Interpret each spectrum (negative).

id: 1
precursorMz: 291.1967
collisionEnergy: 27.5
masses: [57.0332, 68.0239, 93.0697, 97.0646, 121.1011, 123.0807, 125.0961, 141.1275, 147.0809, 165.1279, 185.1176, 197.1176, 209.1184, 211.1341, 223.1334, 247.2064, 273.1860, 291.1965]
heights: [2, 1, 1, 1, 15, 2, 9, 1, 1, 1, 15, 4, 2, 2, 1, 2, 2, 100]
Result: Tentative composition C18H27O3-. The call may need more than this one scan.

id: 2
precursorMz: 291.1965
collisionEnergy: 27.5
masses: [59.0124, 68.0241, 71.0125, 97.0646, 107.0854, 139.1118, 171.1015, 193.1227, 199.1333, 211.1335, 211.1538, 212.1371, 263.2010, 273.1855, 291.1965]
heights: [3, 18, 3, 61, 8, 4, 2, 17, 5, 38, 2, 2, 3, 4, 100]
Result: Tentative composition C18H27O3-. The call may need more than this one scan.

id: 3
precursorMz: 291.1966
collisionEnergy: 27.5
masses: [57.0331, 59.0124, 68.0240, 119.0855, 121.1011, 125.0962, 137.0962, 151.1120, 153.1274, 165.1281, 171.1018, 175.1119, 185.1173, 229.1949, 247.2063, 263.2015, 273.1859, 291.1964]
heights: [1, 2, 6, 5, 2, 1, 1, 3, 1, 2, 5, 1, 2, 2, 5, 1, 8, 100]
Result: The ion is C18H27O3-.

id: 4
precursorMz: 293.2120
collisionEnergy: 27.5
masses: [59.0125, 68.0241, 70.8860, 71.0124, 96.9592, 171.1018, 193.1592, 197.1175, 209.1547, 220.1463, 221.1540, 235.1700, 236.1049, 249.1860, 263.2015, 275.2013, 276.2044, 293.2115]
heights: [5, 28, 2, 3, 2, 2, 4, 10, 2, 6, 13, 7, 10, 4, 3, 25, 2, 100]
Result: The ion is C18H29O3-.

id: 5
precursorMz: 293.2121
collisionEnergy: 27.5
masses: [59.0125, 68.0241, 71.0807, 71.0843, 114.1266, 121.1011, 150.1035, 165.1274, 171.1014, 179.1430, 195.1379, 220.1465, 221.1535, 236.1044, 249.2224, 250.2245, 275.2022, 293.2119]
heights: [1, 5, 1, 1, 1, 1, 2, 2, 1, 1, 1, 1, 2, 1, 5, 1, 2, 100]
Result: The ion is C18H29O3-.

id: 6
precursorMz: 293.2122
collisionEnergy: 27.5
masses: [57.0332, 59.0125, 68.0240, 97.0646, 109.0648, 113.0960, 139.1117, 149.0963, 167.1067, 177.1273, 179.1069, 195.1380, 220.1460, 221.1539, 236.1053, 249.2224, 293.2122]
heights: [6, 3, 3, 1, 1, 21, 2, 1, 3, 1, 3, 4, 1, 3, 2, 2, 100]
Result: Tentative composition C18H29O3-. The call may need more than this one scan.

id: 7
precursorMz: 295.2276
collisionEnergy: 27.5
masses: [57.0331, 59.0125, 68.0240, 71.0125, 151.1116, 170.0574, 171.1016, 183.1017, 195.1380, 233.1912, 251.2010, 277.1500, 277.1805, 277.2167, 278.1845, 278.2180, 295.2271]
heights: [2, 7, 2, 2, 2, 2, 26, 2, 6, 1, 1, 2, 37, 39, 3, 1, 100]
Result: Tentative composition C18H31O3-. The call may need more than this one scan.

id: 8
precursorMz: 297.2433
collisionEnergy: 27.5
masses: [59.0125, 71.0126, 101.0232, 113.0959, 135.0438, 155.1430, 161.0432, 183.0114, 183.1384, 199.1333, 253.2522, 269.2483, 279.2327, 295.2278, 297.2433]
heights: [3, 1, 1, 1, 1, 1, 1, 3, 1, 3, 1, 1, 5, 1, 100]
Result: Tentative composition C18H33O3-. The call may need more than this one scan.

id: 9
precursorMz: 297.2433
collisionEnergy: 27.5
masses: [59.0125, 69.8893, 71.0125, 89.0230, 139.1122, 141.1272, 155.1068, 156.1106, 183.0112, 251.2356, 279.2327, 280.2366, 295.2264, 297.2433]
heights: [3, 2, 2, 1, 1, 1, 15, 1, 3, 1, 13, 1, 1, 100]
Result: Tentative composition C18H33O3-. The call may need more than this one scan.

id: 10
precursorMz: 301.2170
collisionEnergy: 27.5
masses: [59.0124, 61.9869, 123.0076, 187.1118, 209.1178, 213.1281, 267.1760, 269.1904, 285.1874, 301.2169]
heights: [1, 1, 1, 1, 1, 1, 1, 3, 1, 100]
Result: The ion is C20H29O2-.

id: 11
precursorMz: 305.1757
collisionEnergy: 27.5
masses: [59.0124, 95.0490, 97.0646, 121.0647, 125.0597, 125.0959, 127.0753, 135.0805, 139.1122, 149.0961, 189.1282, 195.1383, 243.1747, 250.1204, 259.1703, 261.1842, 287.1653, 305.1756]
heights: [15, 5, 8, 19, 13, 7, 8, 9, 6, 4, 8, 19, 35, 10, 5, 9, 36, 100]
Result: Precursor loses H2O to 287.1653, CH2O2 to 259.1703.

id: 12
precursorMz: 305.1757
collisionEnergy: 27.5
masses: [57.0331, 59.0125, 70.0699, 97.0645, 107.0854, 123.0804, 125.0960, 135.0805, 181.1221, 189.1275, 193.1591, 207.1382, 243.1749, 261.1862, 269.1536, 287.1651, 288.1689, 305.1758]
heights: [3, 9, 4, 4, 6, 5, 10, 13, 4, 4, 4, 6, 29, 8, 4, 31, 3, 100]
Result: Precursor loses H2O to 287.1651, CO2 to 261.1862.

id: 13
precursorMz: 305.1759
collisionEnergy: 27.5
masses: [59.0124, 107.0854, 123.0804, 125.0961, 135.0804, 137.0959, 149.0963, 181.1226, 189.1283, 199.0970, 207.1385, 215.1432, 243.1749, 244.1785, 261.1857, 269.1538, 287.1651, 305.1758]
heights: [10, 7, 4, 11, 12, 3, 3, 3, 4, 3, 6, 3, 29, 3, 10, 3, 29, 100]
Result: Precursor loses H2O to 287.1651, CO2 to 261.1857.

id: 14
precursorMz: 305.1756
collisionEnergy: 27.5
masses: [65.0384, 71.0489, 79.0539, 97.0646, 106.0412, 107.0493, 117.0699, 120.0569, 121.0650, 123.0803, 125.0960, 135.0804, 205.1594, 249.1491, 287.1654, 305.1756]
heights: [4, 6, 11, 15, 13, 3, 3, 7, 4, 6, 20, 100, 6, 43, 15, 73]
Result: Precursor loses H2O to 287.1654. Low-mass fragments fit 120.0569 C6H6N3-, 106.0412 C5H4N3-.

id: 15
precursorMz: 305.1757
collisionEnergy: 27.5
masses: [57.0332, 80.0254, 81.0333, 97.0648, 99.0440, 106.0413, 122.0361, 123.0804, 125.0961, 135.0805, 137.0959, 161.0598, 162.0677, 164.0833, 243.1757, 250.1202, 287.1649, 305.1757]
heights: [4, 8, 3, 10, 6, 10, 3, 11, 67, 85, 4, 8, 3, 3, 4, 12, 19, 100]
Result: The ion is C18H25O4-.

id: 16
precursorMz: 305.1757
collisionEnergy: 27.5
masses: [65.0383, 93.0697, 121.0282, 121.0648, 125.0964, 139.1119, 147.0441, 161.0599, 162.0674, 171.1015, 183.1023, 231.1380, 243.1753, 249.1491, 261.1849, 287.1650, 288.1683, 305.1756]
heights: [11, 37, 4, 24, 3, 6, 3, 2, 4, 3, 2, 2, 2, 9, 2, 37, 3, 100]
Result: The ion is C18H25O4-.

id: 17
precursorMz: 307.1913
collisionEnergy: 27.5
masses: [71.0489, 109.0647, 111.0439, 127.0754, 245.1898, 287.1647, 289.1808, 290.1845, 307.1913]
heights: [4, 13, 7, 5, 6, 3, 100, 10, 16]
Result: Tentative composition C18H27O4-. The call may need more than this one scan.
Fragment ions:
307.1913 = C18H27O4- precursor
289.1808 = C18H25O3-

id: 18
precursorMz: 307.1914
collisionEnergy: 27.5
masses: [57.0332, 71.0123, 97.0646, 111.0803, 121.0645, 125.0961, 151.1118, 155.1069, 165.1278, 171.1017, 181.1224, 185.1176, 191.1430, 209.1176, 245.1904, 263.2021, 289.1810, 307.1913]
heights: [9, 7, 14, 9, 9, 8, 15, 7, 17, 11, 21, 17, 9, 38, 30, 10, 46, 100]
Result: Precursor loses H2O to 289.1810, CO2 to 263.2021.

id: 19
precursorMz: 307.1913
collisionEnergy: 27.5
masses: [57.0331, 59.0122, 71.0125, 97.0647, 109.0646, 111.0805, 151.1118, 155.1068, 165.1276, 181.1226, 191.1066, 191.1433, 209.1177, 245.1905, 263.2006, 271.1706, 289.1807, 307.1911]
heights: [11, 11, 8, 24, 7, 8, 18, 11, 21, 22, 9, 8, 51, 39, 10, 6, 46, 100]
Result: Precursor loses H2O to 289.1807, 2 H2O to 271.1706.

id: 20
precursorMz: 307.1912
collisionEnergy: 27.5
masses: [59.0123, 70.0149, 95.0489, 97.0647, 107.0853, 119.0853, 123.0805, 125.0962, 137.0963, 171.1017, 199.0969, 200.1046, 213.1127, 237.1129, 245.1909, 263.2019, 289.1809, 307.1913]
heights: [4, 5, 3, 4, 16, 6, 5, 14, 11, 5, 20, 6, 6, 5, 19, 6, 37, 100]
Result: Precursor loses H2O to 289.1809, CO2 to 263.2019.

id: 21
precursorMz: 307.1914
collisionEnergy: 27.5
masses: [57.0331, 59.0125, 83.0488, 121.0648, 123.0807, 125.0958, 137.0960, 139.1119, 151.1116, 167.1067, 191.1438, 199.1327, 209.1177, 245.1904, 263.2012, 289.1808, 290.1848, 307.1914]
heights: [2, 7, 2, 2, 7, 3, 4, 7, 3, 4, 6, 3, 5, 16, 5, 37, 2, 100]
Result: Precursor loses H2O to 289.1808, CO2 to 263.2012.

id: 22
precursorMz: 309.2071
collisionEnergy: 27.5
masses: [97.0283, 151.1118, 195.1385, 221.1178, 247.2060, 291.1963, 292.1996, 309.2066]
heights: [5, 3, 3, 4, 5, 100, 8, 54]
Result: Tentative composition C18H29O4-. The call may need more than this one scan.

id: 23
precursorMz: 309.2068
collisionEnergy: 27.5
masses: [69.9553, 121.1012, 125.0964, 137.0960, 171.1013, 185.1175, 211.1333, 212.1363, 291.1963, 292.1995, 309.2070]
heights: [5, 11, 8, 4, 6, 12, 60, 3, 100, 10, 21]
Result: Tentative composition C18H29O4-. The call may need more than this one scan.
Fragment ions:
309.2070 = C18H29O4- precursor
291.1963 = C18H27O3-

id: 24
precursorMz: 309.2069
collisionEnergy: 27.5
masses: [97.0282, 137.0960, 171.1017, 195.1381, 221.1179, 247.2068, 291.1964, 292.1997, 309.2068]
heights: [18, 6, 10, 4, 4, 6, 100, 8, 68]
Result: Tentative composition C18H29O4-. The call may need more than this one scan.
Fragment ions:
309.2068 = C18H29O4- precursor
291.1964 = C18H27O3-
247.2068 = C17H27O-
221.1179 = C13H17O3-

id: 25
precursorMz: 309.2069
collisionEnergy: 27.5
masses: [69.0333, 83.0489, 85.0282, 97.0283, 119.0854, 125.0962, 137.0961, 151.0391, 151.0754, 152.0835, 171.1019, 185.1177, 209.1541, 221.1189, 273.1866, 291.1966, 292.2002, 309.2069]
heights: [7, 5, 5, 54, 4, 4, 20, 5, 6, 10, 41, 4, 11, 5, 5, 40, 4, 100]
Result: Precursor loses H2O to 291.1966, 2 H2O to 273.1866. Low-mass fragments fit 152.0835 C7H10N3O-.

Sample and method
Source given for the study: Hydrangea macrophylla
Acquired on: Q Exactive
Title: Reference metabolome of Hydrangea macrophylla, several tissues, redundant spectra removed
